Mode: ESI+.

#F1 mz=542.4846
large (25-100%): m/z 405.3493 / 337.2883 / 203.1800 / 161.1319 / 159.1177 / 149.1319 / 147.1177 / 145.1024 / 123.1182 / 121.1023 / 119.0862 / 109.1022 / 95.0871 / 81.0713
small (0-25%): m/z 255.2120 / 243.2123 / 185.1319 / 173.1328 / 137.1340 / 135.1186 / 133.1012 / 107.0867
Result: Fragments with one fitting formula: 173.1328 C13H17+, 161.1319 C12H17+, 159.1177 C12H15+, 149.1319 C11H17+, 147.1177 C11H15+, 133.1012 C10H13+, 119.0862 C9H11+. Eluted at 8.9 min.

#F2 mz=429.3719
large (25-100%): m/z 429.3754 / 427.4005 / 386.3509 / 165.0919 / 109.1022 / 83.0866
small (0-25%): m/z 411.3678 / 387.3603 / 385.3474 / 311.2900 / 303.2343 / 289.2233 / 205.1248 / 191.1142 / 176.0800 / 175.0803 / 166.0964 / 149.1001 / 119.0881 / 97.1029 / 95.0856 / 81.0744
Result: Tentative composition C29H49O2+. Eluted at 8.9 min.

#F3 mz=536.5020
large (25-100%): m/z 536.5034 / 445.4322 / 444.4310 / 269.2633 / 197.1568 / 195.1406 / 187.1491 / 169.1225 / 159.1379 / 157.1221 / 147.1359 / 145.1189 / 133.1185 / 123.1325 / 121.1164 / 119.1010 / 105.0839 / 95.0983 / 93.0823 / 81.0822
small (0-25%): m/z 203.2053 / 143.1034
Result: Tentative composition C34H66NO3+. This scan alone may not settle the call. Some main peaks are unassigned, so the spectrum may be mixed. Eluted at 8.9 min.

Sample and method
Species: Homo sapiens
Instrument: maXis
Preparation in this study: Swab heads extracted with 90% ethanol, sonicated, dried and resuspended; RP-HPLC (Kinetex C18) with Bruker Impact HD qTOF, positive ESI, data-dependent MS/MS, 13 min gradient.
Extract: 90% ethanol
Method: RP C18 LC-MS/MS positive, maXis qTOF
Material: feces (swab extract)
Project: AMG 500 antibiotics 09222016
Keywords: Fecal, American Gut, antibiotic
